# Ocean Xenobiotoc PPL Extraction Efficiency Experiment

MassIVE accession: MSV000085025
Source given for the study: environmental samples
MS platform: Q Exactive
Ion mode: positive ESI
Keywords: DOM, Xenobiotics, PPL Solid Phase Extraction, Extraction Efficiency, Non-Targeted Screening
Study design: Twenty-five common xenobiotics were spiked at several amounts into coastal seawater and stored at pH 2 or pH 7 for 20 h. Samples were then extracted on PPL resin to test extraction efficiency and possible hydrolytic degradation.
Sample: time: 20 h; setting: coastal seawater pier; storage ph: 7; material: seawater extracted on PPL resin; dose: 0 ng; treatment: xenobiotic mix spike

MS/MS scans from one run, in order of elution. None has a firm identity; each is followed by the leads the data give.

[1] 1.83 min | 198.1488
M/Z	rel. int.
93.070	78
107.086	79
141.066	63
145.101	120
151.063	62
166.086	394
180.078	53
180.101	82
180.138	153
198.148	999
Neutral losses: H2O to 180.138, C3H9NO2 to 107.086. Ion formula C11H20NO2+; adduct and structure open. This scan alone may not settle the call.

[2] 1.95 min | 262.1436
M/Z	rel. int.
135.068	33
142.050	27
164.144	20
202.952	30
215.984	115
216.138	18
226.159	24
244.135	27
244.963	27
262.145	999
Neutral losses: CH2O2 to 216.138. Ion formula probably C15H20NO3+.

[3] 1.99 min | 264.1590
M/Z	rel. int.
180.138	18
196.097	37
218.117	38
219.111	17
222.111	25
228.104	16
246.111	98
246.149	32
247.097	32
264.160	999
Neutral losses: H2O to 246.149, C2H6O to 218.117, C5H8 to 196.097. Ion formula C15H22NO3+; adduct and structure open.

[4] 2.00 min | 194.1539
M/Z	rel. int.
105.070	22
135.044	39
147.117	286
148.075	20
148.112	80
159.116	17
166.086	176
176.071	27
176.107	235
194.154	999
Neutral losses: C2H6O to 148.112. Likely formula C12H19NO ([M+H]+, ion C12H20NO+).

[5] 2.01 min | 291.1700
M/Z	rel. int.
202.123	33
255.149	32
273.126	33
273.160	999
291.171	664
Neutral losses: H2O to 273.160. [M+H]+ of C16H22N2O3; a weak lead is Procaterol, CCC(NC(C)C)C(O)c1ccc(O)c2nc(O)ccc12 or something close to it. (p = 0.63).
Possible structures for C16H22N2O3 [M+H]+ (probability): 0.39 Procaterol, CCC(NC(C)C)C(O)c1ccc(O)c2nc(O)ccc12 | 0.03 CC1CC23NC4CCN2C(=O)CCC32C(CC(=O)C42)C1O (in silico) | 0.58 something else

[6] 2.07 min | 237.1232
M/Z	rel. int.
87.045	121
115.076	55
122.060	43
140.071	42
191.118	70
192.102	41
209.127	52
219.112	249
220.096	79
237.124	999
Neutral losses: NH3 to 220.096, CH3NO to 192.102, CH2O2 to 191.118. Ion formula C12H17N2O3+; adduct and structure open.

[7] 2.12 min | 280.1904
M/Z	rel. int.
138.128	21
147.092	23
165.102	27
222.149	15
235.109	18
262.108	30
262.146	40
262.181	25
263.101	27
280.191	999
Neutral losses: H2O to 262.181. Ion formula probably C16H26NO3+. The call may need more than this one scan.

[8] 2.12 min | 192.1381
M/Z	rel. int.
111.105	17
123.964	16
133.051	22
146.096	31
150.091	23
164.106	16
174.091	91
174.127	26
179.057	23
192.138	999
Neutral losses: H2O to 174.127, C2H4 to 164.106, C3H6 to 150.091, C2H6O to 146.096. Likely formula C12H17NO ([M+H]+, ion C12H18NO+).

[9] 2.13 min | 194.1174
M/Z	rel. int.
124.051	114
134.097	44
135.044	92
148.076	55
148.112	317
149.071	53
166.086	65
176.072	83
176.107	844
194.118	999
Neutral losses: H2O to 176.107, CH2O2 to 148.112, C3H9N to 135.044. Likely formula C11H15NO2 ([M+H]+, ion C11H16NO2+). (p = 0.90)

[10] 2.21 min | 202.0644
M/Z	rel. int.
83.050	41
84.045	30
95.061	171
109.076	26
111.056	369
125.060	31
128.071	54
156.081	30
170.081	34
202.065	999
Ion formula probably C7H12N3O2S+. (p = 0.75)

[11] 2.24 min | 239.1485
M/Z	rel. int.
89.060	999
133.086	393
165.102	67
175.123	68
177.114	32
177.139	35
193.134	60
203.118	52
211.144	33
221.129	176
Low-mass fragments fit 165.102 C9H13N2O+, 89.060 C4H9O2+. Commonly read as 89.060 (polyethylene glycol unit), though other structures fit. Tentative formulas, best first: C10H23O6+ 0.49. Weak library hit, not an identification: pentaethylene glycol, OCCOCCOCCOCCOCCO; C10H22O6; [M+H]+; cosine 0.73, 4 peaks.

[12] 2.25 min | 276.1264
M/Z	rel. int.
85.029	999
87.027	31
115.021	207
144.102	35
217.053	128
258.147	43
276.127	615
Neutral losses: C3H9N to 217.053. Ion formula probably C12H22NO4S+. (p = 0.88)

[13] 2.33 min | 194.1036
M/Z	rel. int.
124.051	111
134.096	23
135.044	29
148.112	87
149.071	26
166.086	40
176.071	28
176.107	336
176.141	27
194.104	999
Ion formula probably C8H12N5O+.

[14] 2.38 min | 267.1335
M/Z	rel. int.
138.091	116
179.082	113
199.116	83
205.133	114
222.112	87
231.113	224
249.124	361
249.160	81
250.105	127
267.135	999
Neutral losses: H2O to 249.124, 2 H2O to 231.113, CH3NO to 222.112, C5H7NO3 to 138.091. Likely formula C13H18N2O4 ([M+H]+, ion C13H19N2O4+). (p = 0.72)

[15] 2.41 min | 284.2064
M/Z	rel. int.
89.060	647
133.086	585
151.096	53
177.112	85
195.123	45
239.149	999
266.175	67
Neutral losses: C2H7N to 239.149. Tentatively 3,6,9,12,15-Pentaoxaheptadecan-1-ol, CCOCCOCCOCCOCCOCCO (C12H26O6, [M+NH4]+). Likely class: Organooxygen compounds. (p = 0.55).
Possible structures for C12H26O6 [M+NH4]+ (probability): 0.55 3,6,9,12,15-Pentaoxaheptadecan-1-ol, CCOCCOCCOCCOCCOCCO | 0.45 something else

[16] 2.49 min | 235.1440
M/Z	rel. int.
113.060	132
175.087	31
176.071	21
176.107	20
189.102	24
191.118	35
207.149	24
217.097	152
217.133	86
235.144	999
Neutral losses: CO to 207.149, C2H6O to 189.102, C3H9N to 176.071. Ion formula C13H19N2O2+; adduct and structure open. Another ion of the same compound would help confirm this. (p = 0.91)

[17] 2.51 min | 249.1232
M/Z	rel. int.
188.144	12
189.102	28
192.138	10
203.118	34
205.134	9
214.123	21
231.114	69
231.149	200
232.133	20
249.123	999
Neutral losses: H2O to 231.114, CH2O2 to 203.118, C2H4O2 to 189.102. Ion formula C13H17N2O3+; adduct and structure open.

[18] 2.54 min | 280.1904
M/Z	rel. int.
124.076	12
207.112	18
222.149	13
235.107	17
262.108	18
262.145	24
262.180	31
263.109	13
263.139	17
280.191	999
Neutral losses: H2O to 262.180. Likely formula C16H25NO3 ([M+H]+, ion C16H26NO3+).

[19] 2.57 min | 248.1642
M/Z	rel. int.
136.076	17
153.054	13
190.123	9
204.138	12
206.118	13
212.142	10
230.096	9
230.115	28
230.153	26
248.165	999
Neutral losses: C3H6 to 206.118. Ion formula probably C15H22NO2+.

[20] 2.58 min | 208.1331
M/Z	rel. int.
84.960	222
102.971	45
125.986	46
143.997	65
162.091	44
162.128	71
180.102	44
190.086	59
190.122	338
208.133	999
Neutral losses: H2O to 190.122, C2H4 to 180.102, CH2O2 to 162.128, C2H6O to 162.091. Ion formula probably C12H18NO2+. (p = 0.82)

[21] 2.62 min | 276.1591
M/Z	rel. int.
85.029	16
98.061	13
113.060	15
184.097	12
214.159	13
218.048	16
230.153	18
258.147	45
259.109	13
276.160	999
Ion formula C16H22NO3+; adduct and structure open. (p = 0.93).
Possible structures for C16H21NO3 [M+H]+ (probability): 0.06 Annotine, CC12CC34C5CCCN3CC=CC4(O)C1CC5OC2=O | 0.05 CC1CC2CC3=C1C(=O)OC31CCCN1CCCC2=O | 0.04 O=C1CC2=C(CCCN3CCC4=CCC(O)CC423)CO1 | 0.85 something else

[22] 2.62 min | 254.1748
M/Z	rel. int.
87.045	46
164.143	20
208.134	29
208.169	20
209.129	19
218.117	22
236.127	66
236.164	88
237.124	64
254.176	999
Neutral losses: H2O to 236.164, CH2O2 to 208.169, C2H6O to 208.134. Likely formula C14H23NO3 ([M+H]+, ion C14H24NO3+). This scan alone may not settle the call. (p = 0.78).
Possible structures for C14H23NO3 [M+H]+ (probability): 0.38 tert-butyl 2-formyl-7-azaspiro[3.5]nonane-7-carboxylate, CC(C)(C)OC(=O)N1CCC2(CC1)CC(C=O)C2 | 0.10 CC(C)(C)OC(=O)N1CCCC(C(=O)C2CC2)C1 | 0.03 CC(C)(C)OC(=O)N1CCCC2(C=O)CCCC12 | 0.49 something else

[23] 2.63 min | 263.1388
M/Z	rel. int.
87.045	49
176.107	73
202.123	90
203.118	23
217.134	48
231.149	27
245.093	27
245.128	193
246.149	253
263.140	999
Neutral losses: H2O to 245.128, CH2O2 to 217.134. Ion formula C14H19N2O3+; adduct and structure open. (p = 0.99)

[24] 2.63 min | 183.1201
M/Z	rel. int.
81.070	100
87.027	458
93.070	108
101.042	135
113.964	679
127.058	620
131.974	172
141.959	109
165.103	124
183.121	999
Neutral losses: C4H8 to 127.058. Ion formula probably C11H19S+.

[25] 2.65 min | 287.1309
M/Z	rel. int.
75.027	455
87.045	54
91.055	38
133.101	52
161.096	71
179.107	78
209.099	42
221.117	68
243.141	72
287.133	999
Ion formula probably C14H23O4S+. (p = 0.52)

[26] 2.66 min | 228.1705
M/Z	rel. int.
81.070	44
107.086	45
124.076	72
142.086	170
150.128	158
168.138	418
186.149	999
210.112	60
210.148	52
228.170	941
Ion formula probably C11H22N3O2+. (p = 0.80)

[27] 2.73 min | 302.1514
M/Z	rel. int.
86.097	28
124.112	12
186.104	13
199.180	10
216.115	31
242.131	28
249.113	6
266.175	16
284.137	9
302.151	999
Neutral losses: HCl to 266.175, C2H4O2 to 242.131. Ion formula probably C15H25ClNO3+. (p = 0.65)

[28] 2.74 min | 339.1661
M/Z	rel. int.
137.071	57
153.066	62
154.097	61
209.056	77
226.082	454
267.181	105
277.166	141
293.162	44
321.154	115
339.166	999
Ion formula probably C15H23N4O5+. (p = 0.81)

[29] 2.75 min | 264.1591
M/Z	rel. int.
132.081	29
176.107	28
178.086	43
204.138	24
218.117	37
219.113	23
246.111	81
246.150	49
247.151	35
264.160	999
Neutral losses: H2O to 246.150, C2H6O to 218.117, C2H4O2 to 204.138. Ion formula C15H22NO3+; adduct and structure open. (p = 0.91)

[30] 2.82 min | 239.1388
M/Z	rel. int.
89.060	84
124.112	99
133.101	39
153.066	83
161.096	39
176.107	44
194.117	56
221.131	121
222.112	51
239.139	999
Neutral losses: NH3 to 222.112, CH3NO to 194.117. Ion formula C12H19N2O3+; adduct and structure open. (p = 0.99)
